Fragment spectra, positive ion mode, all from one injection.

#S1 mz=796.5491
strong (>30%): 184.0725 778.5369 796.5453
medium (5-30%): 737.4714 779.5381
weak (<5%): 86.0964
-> Likely the lipid PC 36:5;O (C44H78NO9P, [M+H]+). Estimated probability 0.89.
Peaks:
  m/z 796.5453 C44H79NO9P+ (precursor)
  m/z 778.5369 C44H77NO8P+ loss of H2O
  m/z 737.4714 C41H70O9P+ loss of C3H9N
  m/z 184.0725 C5H15NO4P+

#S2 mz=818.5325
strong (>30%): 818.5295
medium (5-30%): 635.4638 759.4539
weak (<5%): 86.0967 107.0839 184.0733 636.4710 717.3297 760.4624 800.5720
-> Likely the lipid PC 36:5;O (C44H78NO9P, [M+Na]+). Another ion of the same compound would help confirm this. Estimated probability 0.80.
Peaks:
  m/z 818.5295 C44H78NNaO9P+ (precursor)
  m/z 760.4624 C41H70NaO9P+•
  m/z 759.4539 C41H69NaO9P+ loss of C3H9N
  m/z 86.0967 C5H12N+

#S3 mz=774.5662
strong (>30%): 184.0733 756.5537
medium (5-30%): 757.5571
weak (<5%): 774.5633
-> Ion C42H81NO9P+, likely [M+H]+ of C42H80NO9P; structure open. Class: Glycerophospholipids. Estimated probability 0.79.
Peaks:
  m/z 774.5633 C42H81NO9P+ (precursor)
  m/z 756.5537 C42H79NO8P+ loss of H2O
  m/z 184.0733 C5H15NO4P+

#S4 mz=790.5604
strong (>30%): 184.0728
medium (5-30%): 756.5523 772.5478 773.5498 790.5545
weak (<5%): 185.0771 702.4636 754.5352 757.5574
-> Tentative composition C42H81NO10P+. Estimated probability 0.69.
Peaks:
  m/z 790.5545 C42H81NO10P+ (precursor)
  m/z 772.5478 C42H79NO9P+ loss of H2O
  m/z 184.0728 C5H15NO4P+

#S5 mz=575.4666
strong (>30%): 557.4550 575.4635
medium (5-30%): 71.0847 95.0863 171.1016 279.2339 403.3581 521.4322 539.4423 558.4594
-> Tentative composition C36H63O5+. Estimated probability 0.83.
Peaks:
  m/z 575.4635 C36H63O5+ (precursor)
  m/z 557.4550 C36H61O4+ loss of H2O
  m/z 539.4423 C36H59O3+ loss of 2 H2O
  m/z 521.4322 C36H57O2+ loss of 3 H2O
  m/z 403.3581 C27H47O2+
  m/z 171.1016 C9H15O3+
  m/z 95.0863 C7H11+
  m/z 71.0847 C5H11+

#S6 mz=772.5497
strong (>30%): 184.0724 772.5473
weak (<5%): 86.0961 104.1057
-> Likely the lipid PC 34:3;O (C42H78NO9P, [M+H]+). Estimated probability 0.87.
Peaks:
  m/z 772.5473 C42H79NO9P+ (precursor)
  m/z 184.0724 C5H15NO4P+

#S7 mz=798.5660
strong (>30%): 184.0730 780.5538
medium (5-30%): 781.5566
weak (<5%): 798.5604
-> Likely the lipid PC 36:4;O (C44H80NO9P, [M+H]+). A better scan would help confirm this. Estimated probability 0.86.
Peaks:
  m/z 798.5604 C44H81NO9P+ (precursor)
  m/z 780.5538 C44H79NO8P+ loss of H2O
  m/z 184.0730 C5H15NO4P+

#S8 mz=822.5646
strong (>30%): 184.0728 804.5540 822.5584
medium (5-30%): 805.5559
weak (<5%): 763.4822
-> Likely the lipid PC 38:6;O (C46H80NO9P, [M+H]+). Estimated probability 0.82.
Peaks:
  m/z 822.5584 C46H81NO9P+ (precursor)
  m/z 804.5540 C46H79NO8P+ loss of H2O
  m/z 184.0728 C5H15NO4P+

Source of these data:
Source: Homo sapiens
Mass spectrometer: 6545 Q-TOF LC/MS
Dataset: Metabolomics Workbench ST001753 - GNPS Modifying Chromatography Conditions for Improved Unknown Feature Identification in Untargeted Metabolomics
